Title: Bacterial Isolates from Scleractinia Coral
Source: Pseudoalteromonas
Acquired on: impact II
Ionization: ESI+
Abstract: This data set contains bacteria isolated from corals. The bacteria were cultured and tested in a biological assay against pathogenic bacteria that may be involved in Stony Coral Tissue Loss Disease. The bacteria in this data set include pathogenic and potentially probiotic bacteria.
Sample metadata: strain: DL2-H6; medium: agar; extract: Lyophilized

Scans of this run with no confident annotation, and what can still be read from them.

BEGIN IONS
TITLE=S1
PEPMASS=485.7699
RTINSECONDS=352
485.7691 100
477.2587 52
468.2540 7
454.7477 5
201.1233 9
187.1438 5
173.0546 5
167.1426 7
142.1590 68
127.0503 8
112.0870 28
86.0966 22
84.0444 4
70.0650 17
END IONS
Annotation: By mass alone: 173.0546 C6H9N2O4+, 142.1590 C9H20N+, 86.0966 C5H12N+, 84.0444 C4H6NO+, 70.0650 C4H8N+. Commonly read as 86.0966 (leucine or isoleucine immonium), 70.0650 (proline immonium), though other structures fit.

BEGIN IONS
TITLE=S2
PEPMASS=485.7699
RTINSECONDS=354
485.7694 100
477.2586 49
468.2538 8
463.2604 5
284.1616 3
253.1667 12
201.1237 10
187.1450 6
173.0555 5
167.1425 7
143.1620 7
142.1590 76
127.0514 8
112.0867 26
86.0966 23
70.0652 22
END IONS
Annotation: By mass alone: 142.1590 C9H20N+, 86.0966 C5H12N+, 70.0652 C4H8N+. Commonly read as 86.0966 (leucine or isoleucine immonium), 70.0652 (proline immonium), though other structures fit.

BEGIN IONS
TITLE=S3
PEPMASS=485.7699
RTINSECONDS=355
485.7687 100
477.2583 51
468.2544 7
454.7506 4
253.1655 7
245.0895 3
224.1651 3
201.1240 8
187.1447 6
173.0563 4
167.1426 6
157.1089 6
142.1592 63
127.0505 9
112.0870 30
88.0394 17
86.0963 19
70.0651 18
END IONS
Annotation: By mass alone: 142.1592 C9H20N+, 88.0394 C3H6NO2+, 86.0963 C5H12N+, 70.0651 C4H8N+. Commonly read as 86.0963 (leucine or isoleucine immonium), 70.0651 (proline immonium), though other structures fit.

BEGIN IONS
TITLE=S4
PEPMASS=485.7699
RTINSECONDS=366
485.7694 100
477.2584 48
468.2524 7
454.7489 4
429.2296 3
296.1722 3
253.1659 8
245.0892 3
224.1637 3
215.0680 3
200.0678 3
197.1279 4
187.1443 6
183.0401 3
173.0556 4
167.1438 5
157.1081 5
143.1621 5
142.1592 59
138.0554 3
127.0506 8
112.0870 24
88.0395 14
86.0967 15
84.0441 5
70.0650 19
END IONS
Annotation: By mass alone: 167.1438 C11H19O+, 142.1592 C9H20N+, 88.0395 C3H6NO2+, 86.0967 C5H12N+, 84.0441 C4H6NO+, 70.0650 C4H8N+. Commonly read as 86.0967 (leucine or isoleucine immonium), 70.0650 (proline immonium), though other structures fit.

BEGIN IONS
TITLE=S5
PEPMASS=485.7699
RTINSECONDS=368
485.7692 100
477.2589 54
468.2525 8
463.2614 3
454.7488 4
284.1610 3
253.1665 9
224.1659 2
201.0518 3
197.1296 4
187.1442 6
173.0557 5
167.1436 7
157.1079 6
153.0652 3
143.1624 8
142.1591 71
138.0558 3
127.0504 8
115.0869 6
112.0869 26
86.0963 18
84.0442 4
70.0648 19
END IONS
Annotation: By mass alone: 167.1436 C11H19O+, 157.1079 C6H13N4O+, 142.1591 C9H20N+, 115.0869 C5H11N2O+, 86.0963 C5H12N+, 84.0442 C4H6NO+, 70.0648 C4H8N+. Commonly read as 86.0963 (leucine or isoleucine immonium), 70.0648 (proline immonium), though other structures fit.

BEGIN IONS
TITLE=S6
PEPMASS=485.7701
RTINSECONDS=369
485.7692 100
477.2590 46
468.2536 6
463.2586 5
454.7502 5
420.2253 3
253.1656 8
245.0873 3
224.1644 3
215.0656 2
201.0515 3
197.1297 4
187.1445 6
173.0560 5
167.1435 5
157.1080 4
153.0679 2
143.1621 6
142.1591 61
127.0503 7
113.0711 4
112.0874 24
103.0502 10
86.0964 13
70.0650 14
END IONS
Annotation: By mass alone: 167.1435 C11H19O+, 142.1591 C9H20N+, 113.0711 C5H9N2O+, 86.0964 C5H12N+, 70.0650 C4H8N+. Commonly read as 86.0964 (leucine or isoleucine immonium), 70.0650 (proline immonium), though other structures fit.

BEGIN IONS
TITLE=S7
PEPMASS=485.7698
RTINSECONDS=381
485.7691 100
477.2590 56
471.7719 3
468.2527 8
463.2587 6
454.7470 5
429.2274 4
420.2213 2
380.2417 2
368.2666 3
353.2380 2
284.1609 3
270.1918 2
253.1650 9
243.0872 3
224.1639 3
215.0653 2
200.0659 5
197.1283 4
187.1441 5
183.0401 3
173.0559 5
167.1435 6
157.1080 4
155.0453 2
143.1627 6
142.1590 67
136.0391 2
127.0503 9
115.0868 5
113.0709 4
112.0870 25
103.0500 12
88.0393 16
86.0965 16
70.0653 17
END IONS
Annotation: By mass alone: 167.1435 C11H19O+, 157.1080 C6H13N4O+, 142.1590 C9H20N+, 115.0868 C5H11N2O+, 113.0709 C5H9N2O+, 103.0500 C3H7N2O2+, 88.0393 C3H6NO2+, 86.0965 C5H12N+, 70.0653 C4H8N+. Commonly read as 86.0965 (leucine or isoleucine immonium), 70.0653 (proline immonium), though other structures fit.

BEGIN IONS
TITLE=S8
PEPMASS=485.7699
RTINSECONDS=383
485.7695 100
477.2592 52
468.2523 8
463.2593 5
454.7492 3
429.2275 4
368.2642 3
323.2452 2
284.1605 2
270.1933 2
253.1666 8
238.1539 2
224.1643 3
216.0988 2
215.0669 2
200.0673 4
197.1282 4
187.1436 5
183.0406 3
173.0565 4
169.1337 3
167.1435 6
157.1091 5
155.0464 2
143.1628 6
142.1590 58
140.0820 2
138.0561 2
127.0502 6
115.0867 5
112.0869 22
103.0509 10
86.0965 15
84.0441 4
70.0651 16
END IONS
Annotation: By mass alone: 167.1435 C11H19O+, 142.1590 C9H20N+, 115.0867 C5H11N2O+, 86.0965 C5H12N+, 84.0441 C4H6NO+, 70.0651 C4H8N+. Commonly read as 86.0965 (leucine or isoleucine immonium), 70.0651 (proline immonium), though other structures fit.

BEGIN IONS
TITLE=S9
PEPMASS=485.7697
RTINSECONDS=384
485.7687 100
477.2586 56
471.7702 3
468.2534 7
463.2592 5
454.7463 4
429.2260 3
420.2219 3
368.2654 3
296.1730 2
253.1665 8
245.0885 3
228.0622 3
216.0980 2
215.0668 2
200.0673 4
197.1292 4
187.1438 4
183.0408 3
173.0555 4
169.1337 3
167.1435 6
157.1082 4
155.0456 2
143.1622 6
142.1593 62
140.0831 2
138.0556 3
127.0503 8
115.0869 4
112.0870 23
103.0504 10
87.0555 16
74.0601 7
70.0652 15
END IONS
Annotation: By mass alone: 167.1435 C11H19O+, 142.1593 C9H20N+, 115.0869 C5H11N2O+, 87.0555 C3H7N2O+, 74.0601 C3H8NO+, 70.0652 C4H8N+. Commonly read as 70.0652 (proline immonium), though other structures fit.

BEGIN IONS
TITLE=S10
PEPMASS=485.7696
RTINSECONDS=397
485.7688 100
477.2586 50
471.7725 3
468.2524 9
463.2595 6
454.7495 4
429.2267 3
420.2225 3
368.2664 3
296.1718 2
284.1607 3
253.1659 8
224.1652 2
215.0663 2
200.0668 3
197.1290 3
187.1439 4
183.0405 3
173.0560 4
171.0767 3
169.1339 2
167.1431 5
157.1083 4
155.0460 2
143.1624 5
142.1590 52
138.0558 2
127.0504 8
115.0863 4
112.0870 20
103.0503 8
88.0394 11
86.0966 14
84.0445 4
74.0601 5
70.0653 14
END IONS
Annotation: By mass alone: 142.1590 C9H20N+, 115.0863 C5H11N2O+, 88.0394 C3H6NO2+, 86.0966 C5H12N+, 84.0445 C4H6NO+, 74.0601 C3H8NO+, 70.0653 C4H8N+. Commonly read as 86.0966 (leucine or isoleucine immonium), 70.0653 (proline immonium), though other structures fit.

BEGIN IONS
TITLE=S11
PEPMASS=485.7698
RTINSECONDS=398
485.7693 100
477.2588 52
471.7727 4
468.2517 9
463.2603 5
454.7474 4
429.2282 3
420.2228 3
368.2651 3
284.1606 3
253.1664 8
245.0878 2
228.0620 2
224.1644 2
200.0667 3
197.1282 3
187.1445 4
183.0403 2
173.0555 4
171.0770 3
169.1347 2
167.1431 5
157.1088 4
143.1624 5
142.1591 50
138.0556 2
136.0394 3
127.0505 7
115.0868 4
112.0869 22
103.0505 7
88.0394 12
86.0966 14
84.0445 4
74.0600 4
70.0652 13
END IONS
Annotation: By mass alone: 142.1591 C9H20N+, 115.0868 C5H11N2O+, 88.0394 C3H6NO2+, 86.0966 C5H12N+, 84.0445 C4H6NO+, 74.0600 C3H8NO+, 70.0652 C4H8N+. Commonly read as 86.0966 (leucine or isoleucine immonium), 70.0652 (proline immonium), though other structures fit.

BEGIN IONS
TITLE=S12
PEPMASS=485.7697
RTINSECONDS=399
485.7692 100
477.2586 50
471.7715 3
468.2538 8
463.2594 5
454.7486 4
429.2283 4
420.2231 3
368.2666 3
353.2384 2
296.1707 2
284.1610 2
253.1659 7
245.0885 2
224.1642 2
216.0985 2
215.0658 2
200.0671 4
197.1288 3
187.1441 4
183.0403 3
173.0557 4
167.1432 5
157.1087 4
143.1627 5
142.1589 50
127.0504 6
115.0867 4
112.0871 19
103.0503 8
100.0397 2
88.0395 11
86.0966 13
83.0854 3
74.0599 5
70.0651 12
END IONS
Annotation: By mass alone: 167.1432 C11H19O+, 142.1589 C9H20N+, 115.0867 C5H11N2O+, 88.0395 C3H6NO2+, 86.0966 C5H12N+, 83.0854 C6H11+, 74.0599 C3H8NO+, 70.0651 C4H8N+. Commonly read as 86.0966 (leucine or isoleucine immonium), 70.0651 (proline immonium), though other structures fit.

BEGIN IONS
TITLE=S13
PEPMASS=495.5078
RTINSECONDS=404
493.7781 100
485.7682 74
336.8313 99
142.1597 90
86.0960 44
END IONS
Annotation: Reads as inorganic or metal-containing ion. A better scan would help confirm this. Confidence 0.78.

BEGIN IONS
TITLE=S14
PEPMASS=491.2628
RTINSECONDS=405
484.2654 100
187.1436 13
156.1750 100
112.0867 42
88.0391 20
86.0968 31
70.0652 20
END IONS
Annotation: By mass alone: 156.1750 C10H22N+, 88.0391 C3H6NO2+, 86.0968 C5H12N+, 70.0652 C4H8N+. Commonly read as 86.0968 (leucine or isoleucine immonium), 70.0652 (proline immonium), though other structures fit.

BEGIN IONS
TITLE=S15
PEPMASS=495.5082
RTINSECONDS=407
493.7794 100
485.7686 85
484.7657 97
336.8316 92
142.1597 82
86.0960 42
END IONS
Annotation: Reads as inorganic or metal-containing ion. Confidence 0.80.

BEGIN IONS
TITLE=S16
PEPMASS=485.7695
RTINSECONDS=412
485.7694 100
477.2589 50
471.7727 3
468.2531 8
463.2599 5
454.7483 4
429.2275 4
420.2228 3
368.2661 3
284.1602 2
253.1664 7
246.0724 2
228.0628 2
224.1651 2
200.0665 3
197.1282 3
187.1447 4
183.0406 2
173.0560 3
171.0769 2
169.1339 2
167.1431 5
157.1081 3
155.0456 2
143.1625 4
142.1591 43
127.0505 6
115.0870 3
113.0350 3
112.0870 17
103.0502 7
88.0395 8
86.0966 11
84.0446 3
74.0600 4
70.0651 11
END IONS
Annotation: By mass alone: 142.1591 C9H20N+, 115.0870 C5H11N2O+, 88.0395 C3H6NO2+, 86.0966 C5H12N+, 84.0446 C4H6NO+, 74.0600 C3H8NO+, 70.0651 C4H8N+. Commonly read as 86.0966 (leucine or isoleucine immonium), 70.0651 (proline immonium), though other structures fit.
